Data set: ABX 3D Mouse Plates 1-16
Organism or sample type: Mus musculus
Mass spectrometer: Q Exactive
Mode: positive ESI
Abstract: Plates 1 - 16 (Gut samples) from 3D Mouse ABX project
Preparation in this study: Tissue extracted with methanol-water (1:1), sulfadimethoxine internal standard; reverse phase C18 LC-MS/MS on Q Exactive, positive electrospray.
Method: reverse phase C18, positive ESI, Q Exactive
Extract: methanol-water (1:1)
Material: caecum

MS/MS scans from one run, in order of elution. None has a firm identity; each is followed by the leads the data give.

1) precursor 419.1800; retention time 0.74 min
m/z 86.097 intensité 1000 C5H12N+ / m/z 173.129 intensité 468 C8H17N2O2+ /
m/z 72.081 intensité 400 C4H10N+ / m/z 201.123 intensité 343 C9H17N2O3+ /
m/z 201.088 intensité 335 C8H13N2O4+ / m/z 127.050 intensité 333 C5H7N2O2+ /
m/z 173.055 intensité 282 C6H9N2O4+ / m/z 84.081 intensité 247 C5H10N+ /
m/z 70.066 intensité 220 C4H8N+ / m/z 132.102 intensité 218 C6H14NO2+ /
m/z 247.129 intensité 194 C10H19N2O5+ (loss of C6H8N2O4) / m/z 110.071 intensité 176 C5H8N3+ /
m/z 145.061 intensité 163 C5H9N2O3+ / m/z 288.083 intensité 161 C10H14N3O7+ (loss of C6H13NO2) /
m/z 129.102 intensité 160 / m/z 84.045 intensité 140 C4H6NO+ /
m/z 143.118 intensité 135 C7H15N2O+ / m/z 175.119 intensité 122 C6H15N4O2+ /
m/z 203.139 intensité 75 C9H19N2O3+ / m/z 248.161 intensité 74 C10H22N3O4+ (loss of C6H5NO5) /
m/z 87.055 intensité 70 C3H7N2O+ / m/z 136.076 intensité 67 C8H10NO+
Likely formula C16H26N4O9 ([M+H]+, ion C16H27N4O9+). Class: Polypeptides.

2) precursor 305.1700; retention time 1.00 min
m/z 236.985 intensité 1000 / m/z 70.066 intensité 934 C4H8N+ /
m/z 110.071 intensité 798 / m/z 86.097 intensité 720 C5H12N+ /
m/z 72.081 intensité 644 C4H10N+ / m/z 254.995 intensité 619 /
m/z 84.081 intensité 595 C5H10N+ / m/z 120.081 intensité 498 C8H10N+ (loss of C5H15NO6) /
m/z 156.077 intensité 450 / m/z 127.087 intensité 373 C6H11N2O+ (loss of C7H14O5) /
m/z 129.102 intensité 303 / m/z 136.076 intensité 296 C8H10NO+ (loss of C5H15NO5) /
m/z 100.076 intensité 258 C5H10NO+ / m/z 172.076 intensité 253 C11H10NO+ (loss of C2H15NO5) /
m/z 84.044 intensité 146 C4H6NO+ / m/z 74.060 intensité 130 C3H8NO+ /
m/z 130.086 intensité 125 C6H12NO2+ (loss of C7H13NO4) / m/z 263.103 intensité 116 /
m/z 116.071 intensité 111 C5H10NO2+ (loss of C8H15NO4) / m/z 147.113 intensité 105 C6H15N2O2+ (loss of C7H10O4) /
m/z 145.097 intensité 100 C6H13N2O2+ (loss of C7H12O4) / m/z 146.081 intensité 99 C6H12NO3+ (loss of C7H13NO3)
Likely formula C13H24N2O6 ([M+H]+, ion C13H25N2O6+). A better scan would help confirm this.

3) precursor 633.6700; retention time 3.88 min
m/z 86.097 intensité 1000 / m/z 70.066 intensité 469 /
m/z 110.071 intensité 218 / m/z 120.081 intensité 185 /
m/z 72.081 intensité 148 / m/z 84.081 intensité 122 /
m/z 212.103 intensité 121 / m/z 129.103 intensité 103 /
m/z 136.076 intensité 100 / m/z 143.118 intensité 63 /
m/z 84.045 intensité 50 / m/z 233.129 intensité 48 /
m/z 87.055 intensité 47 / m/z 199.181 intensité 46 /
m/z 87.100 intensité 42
Fragments with one fitting formula: 143.118 C7H15N2O+, 136.076 C8H10NO+, 120.081 C8H10N+, 110.071 C5H8N3+, 86.097 C5H12N+, 84.081 C5H10N+, 72.081 C4H10N+, 70.066 C4H8N+. Often a marker: 120.081 (phenylalanine immonium), 110.071 (histidine immonium), 86.097 (leucine or isoleucine immonium); isomers are possible. Formula: undetermined. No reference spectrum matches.
